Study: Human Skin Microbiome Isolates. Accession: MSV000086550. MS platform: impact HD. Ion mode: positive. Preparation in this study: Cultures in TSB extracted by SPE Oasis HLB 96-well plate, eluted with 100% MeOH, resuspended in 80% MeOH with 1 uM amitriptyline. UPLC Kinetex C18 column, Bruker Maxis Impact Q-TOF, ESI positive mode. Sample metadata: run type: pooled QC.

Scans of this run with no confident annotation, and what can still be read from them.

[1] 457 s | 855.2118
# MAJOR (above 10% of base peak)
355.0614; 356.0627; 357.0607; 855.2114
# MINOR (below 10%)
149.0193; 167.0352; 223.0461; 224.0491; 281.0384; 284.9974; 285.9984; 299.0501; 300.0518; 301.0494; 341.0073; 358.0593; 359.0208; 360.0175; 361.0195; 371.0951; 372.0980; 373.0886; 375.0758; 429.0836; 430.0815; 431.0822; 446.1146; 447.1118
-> Ion formula probably C42H40NaO18+. This scan alone may not settle the call.
Peak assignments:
  357.0607 C18H13O8+
  361.0195 C16H9O10+
  371.0951 C14H20NaO10+
  373.0886 C17H18NaO8+
  429.0836 C12H22NaO15+
  446.1146 C29H18O5+•
  855.2114 C42H40NaO18+ (precursor)

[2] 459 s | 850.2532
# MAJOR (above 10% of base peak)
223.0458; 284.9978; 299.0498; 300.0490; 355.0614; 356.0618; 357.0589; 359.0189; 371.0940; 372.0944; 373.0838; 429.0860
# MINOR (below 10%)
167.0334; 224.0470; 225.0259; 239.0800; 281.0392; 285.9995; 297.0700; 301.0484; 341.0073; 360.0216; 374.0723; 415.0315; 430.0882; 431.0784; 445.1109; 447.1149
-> Ion formula probably C42H44NO18+. This ion alone may not settle the call.

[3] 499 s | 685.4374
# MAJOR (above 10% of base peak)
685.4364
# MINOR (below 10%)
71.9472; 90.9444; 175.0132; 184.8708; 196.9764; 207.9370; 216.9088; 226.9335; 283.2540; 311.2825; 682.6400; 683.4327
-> The ion is C42H63NaO4P+. This ion alone may not settle the call.

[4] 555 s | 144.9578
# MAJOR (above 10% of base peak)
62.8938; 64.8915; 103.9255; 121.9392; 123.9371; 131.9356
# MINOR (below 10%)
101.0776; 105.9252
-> Reads as inorganic or metal-containing ion.

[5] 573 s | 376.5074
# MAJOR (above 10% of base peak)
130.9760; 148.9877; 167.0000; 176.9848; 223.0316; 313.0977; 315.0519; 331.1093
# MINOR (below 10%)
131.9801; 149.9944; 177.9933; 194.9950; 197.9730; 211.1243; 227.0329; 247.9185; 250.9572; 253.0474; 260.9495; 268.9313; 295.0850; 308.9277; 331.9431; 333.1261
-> Reads as inorganic or metal-containing ion. This scan alone may not settle the call.

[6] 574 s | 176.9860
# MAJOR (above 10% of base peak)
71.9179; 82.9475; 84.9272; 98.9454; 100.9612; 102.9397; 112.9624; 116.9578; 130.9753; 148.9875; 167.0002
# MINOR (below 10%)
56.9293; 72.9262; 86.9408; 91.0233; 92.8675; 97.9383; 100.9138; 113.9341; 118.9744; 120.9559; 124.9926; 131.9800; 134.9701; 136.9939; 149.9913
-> Reads as inorganic or metal-containing ion.

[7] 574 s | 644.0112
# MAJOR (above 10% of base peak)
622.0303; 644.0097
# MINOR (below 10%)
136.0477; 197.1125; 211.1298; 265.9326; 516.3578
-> Reads as inorganic or metal-containing ion. This scan alone may not settle the call.

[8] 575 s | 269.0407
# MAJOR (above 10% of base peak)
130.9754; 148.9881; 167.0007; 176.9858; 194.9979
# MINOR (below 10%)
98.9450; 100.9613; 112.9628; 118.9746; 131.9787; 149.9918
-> Reads as inorganic or metal-containing ion.

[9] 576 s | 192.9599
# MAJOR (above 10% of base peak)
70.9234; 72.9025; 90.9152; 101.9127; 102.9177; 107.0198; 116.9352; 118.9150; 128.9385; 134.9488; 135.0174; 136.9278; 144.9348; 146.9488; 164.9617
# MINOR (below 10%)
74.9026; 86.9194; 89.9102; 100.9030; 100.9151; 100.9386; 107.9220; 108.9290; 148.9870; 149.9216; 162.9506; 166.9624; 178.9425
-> Reads as inorganic or metal-containing ion.

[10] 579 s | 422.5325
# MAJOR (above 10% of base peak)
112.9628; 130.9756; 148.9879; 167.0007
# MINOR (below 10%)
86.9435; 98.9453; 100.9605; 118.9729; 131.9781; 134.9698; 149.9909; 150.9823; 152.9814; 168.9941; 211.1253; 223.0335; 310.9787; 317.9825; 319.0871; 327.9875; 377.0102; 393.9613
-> Reads as inorganic or metal-containing ion.

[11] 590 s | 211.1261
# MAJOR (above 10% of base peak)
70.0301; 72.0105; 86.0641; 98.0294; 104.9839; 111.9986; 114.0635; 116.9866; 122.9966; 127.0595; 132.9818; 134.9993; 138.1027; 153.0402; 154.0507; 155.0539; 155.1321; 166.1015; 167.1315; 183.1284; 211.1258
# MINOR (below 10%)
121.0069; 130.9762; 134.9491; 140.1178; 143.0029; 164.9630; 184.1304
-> Not annotated.

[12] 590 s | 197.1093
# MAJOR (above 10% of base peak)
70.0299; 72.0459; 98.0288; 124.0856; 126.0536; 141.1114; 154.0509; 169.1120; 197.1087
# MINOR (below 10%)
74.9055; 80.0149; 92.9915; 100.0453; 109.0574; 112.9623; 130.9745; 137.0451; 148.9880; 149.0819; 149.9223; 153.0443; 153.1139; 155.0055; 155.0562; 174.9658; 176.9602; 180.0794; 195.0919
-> Reads as inorganic or metal-containing ion. This scan alone may not settle the call.

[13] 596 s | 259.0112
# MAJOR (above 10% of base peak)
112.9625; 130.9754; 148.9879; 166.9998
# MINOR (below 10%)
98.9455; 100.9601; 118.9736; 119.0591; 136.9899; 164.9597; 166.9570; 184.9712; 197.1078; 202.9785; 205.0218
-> Reads as inorganic or metal-containing ion. This scan alone may not settle the call.
